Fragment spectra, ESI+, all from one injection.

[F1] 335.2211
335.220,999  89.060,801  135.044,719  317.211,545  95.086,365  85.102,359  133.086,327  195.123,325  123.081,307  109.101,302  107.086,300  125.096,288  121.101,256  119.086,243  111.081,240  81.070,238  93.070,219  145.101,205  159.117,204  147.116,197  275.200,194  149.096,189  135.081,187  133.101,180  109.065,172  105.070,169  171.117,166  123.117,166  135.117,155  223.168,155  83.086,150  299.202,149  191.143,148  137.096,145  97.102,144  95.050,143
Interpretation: Neutral losses: H2O to 317.211, C2H4O2 to 275.200. Low-mass fragments fit 123.081 C8H11O+, 109.101 C8H13+, 95.086 C7H11+, 89.060 C4H9O2+, 85.102 C6H13+. Often a marker: 89.060 (polyethylene glycol unit); isomers are possible. It comes off at 10.1 min.

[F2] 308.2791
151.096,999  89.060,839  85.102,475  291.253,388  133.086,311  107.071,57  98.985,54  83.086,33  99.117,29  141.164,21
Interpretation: Neutral losses: NH3 to 291.253. [M+NH4]+ of C16H34O4; a weak lead is 2-[2-(2-decoxyethoxy)ethoxy]ethanol, CCCCCCCCCCOCCOCCOCCO or something close to it. Confidence 0.56. It comes off at 10.1 min.
Chance of each structure for C16H34O4 [M+NH4]+: 2-[2-(2-decoxyethoxy)ethoxy]ethanol, CCCCCCCCCCOCCOCCOCCO (56%); 2-[2-[2-(8-methylnonoxy)ethoxy]ethoxy]ethanol, CC(C)CCCCCCCOCCOCCOCCO (11%); other (33%)

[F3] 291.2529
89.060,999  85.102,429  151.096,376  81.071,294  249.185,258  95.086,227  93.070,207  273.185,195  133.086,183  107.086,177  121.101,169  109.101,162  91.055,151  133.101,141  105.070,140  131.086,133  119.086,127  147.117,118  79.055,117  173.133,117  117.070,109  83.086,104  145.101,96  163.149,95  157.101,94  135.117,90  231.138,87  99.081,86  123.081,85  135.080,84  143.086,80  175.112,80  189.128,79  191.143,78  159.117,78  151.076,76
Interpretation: Assigned ions: 151.096 C6H15O4+, 95.086 C7H11+, 85.102 C6H13+, 81.071 C6H9+. Tentative composition C16H35O4+. Confidence 0.74. It comes off at 10.2 min.
Chance of each structure for C16H34O4 [M+H]+: 2-[2-(2-decoxyethoxy)ethoxy]ethanol, CCCCCCCCCCOCCOCCOCCO (14%); 2-[2-[2-(3-methylnonoxy)ethoxy]ethoxy]ethanol, CCCCCCC(C)CCOCCOCCOCCO (5%); 1-[2-(2-hydroxyethoxy)ethoxy]dodecan-2-ol, CCCCCCCCCCC(O)COCCOCCO (3%); other (78%)

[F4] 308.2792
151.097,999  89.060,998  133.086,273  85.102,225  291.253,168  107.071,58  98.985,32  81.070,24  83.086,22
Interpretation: Neutral losses: NH3 to 291.253. [M+NH4]+ of C16H34O4; a weak lead is 2-[2-(2-decoxyethoxy)ethoxy]ethanol, CCCCCCCCCCOCCOCCOCCO or something close to it. Confidence 0.56. It comes off at 10.4 min.
Chance of each structure for C16H34O4 [M+NH4]+: 2-[2-(2-decoxyethoxy)ethoxy]ethanol, CCCCCCCCCCOCCOCCOCCO (56%); 2-[2-[2-(8-methylnonoxy)ethoxy]ethoxy]ethanol, CC(C)CCCCCCCOCCOCCOCCO (11%); other (33%)

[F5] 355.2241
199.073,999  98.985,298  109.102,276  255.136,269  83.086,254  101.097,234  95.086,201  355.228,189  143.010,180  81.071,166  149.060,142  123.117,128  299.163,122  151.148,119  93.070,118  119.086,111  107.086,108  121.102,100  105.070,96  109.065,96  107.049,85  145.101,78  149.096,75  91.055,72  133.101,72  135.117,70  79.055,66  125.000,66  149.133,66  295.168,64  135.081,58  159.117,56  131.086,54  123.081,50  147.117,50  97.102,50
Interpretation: Neutral losses: C4H8 to 299.163. Likely formula C16H35O6P ([M+H]+, ion C16H36O6P+). Confidence 0.86. It comes off at 10.4 min.
Chance of each structure for C16H35O6P [M+H]+: CCCCOCCOP(=O)(OCCCC)OCCOCCCC (in silico) (21%); other (79%)

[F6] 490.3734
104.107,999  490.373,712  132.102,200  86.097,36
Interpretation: Peaks explained: 132.102 C6H14NO2+, 104.107 C5H14NO+. Likely LDGCC 16:0, CCCCCCCCCCCCCCCC(=O)OCC(O)COC(OCC[N+](C)(C)C)C(=O)[O-] or a close isomer (C26H51NO7, [M+H]+). Confidence 0.84. It comes off at 10.4 min.
Chance of each structure for C26H51NO7 [M+H]+: LDGCC 16:0, CCCCCCCCCCCCCCCC(=O)OCC(O)COC(OCC[N+](C)(C)C)C(=O)[O-] (84%); other (16%)

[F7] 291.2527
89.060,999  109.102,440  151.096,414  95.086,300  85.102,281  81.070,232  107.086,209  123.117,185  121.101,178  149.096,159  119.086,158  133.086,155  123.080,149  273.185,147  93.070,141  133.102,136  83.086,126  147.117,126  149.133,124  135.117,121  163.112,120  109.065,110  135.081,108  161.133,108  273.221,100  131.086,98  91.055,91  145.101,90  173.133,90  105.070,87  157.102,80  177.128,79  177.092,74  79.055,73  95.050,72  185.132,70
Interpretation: Tentative composition C16H35O4+. Confidence 0.60. It comes off at 10.4 min.

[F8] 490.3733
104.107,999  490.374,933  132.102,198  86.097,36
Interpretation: Likely LDGCC 16:0, CCCCCCCCCCCCCCCC(=O)OCC(O)COC(OCC[N+](C)(C)C)C(=O)[O-] or a close isomer (C26H51NO7, [M+H]+). Confidence 0.84. It comes off at 10.5 min.
Chance of each structure for C26H51NO7 [M+H]+: LDGCC 16:0, CCCCCCCCCCCCCCCC(=O)OCC(O)COC(OCC[N+](C)(C)C)C(=O)[O-] (84%); other (16%)

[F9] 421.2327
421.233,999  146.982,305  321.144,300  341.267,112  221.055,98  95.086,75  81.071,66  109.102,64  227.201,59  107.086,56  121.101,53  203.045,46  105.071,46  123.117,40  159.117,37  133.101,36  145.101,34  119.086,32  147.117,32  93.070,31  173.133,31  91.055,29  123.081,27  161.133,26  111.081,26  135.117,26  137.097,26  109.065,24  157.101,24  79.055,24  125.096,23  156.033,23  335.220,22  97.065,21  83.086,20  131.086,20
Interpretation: Neutral losses: HPO3 to 341.267. Likely Tri(butoxyethyl)phosphate, CCCCOCCOP(=O)(OCCOCCCC)OCCOCCCC (C18H39O7P, [M+Na]+). Confidence 0.77. It comes off at 10.5 min.
Chance of each structure for C18H39O7P [M+Na]+: Tri(butoxyethyl)phosphate, CCCCOCCOP(=O)(OCCOCCCC)OCCOCCCC (77%); tris(6-hydroxyhexyl) phosphate, O=P(OCCCCCCO)(OCCCCCCO)OCCCCCCO (7%); tris[2-(2-methylpropoxy)ethyl] phosphate, CC(C)COCCOP(=O)(OCCOCC(C)C)OCCOCC(C)C (4%); other (12%)

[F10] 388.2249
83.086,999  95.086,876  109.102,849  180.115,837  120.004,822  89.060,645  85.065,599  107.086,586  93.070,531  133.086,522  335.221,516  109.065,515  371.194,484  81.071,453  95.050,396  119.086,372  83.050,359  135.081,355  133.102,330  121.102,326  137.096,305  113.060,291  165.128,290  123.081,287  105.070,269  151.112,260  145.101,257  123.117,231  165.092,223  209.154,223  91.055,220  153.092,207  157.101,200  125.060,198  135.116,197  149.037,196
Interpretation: Low-mass fragments fit 109.102 C8H13+, 95.086 C7H11+, 89.060 C4H9O2+, 85.065 C5H9O+, 83.086 C6H11+. Often a marker: 89.060 (polyethylene glycol unit); isomers are possible. It comes off at 10.6 min.

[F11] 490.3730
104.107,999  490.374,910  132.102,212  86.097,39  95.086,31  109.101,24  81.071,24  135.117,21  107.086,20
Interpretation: Fragment formulas: 132.102 C6H14NO2+, 104.107 C5H14NO+. Likely LDGCC 16:0, CCCCCCCCCCCCCCCC(=O)OCC(O)COC(OCC[N+](C)(C)C)C(=O)[O-] or a close isomer (C26H51NO7, [M+H]+). Confidence 0.83. It comes off at 10.7 min.
Chance of each structure for C26H51NO7 [M+H]+: LDGCC 16:0, CCCCCCCCCCCCCCCC(=O)OCC(O)COC(OCC[N+](C)(C)C)C(=O)[O-] (83%); other (17%)

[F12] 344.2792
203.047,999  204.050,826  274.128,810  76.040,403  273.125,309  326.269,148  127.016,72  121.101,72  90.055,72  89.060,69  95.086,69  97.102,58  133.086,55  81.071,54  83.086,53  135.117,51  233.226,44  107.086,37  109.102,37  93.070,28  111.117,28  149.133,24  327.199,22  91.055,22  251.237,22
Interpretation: Neutral losses: H2O to 326.269. Tentative composition C19H38NO4+. Some main peaks are unassigned, so the spectrum may be mixed. It comes off at 10.7 min.

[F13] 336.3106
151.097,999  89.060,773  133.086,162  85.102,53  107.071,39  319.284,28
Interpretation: Likely Triethylene Glycol Monododecyl Ether, CCCCCCCCCCCCOCCOCCOCCO or a close isomer (C18H38O4, [M+NH4]+). Confidence 0.72. It comes off at 10.7 min.
Chance of each structure for C18H38O4 [M+NH4]+: Triethylene Glycol Monododecyl Ether, CCCCCCCCCCCCOCCOCCOCCO (72%); 2-[2-[2-(10-methylundecoxy)ethoxy]ethoxy]ethanol, CC(C)CCCCCCCCCOCCOCCOCCO (6%); 2-[2-[2-(3-methylundecoxy)ethoxy]ethoxy]ethanol, CCCCCCCCC(C)CCOCCOCCOCCO (5%); 2-[2-[2-(9-methylundecoxy)ethoxy]ethoxy]ethanol, CCC(C)CCCCCCCCOCCOCCOCCO (4%); 2-[2-[2-(5-methylundecoxy)ethoxy]ethoxy]ethanol, CCCCCCC(C)CCCCOCCOCCOCCO (3%); other (10%)

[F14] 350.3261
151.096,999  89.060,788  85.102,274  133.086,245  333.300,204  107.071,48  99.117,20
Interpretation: Neutral losses: NH3 to 333.300. [M+NH4]+ of C19H40O4; a weak lead is 2-[2-(2-tridecoxyethoxy)ethoxy]ethanol, CCCCCCCCCCCCCOCCOCCOCCO or something close to it. Likely class: Organooxygen compounds. Confidence 0.57. It comes off at 10.9 min.
Chance of each structure for C19H40O4 [M+NH4]+: 2-[2-(2-tridecoxyethoxy)ethoxy]ethanol, CCCCCCCCCCCCCOCCOCCOCCO (57%); other (43%)

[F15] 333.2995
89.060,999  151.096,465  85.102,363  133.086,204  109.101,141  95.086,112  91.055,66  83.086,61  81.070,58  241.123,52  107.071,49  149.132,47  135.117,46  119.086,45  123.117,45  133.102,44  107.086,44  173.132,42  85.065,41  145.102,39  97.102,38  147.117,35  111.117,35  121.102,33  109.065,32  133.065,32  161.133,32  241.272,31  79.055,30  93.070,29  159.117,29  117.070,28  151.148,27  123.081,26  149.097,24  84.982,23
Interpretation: [M+H]+ of C19H40O4; a weak lead is 2-[2-(2-tridecoxyethoxy)ethoxy]ethanol, CCCCCCCCCCCCCOCCOCCOCCO or something close to it. Confidence 0.51. It comes off at 10.9 min.
Chance of each structure for C19H40O4 [M+H]+: 2-[2-(2-tridecoxyethoxy)ethoxy]ethanol, CCCCCCCCCCCCCOCCOCCOCCO (18%); other (82%)

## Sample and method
Source given for the study: environmental samples
Acquired on: Q Exactive
Sample: material: seawater dissolved organic matter; method: DDA acquisition, positive mode
Data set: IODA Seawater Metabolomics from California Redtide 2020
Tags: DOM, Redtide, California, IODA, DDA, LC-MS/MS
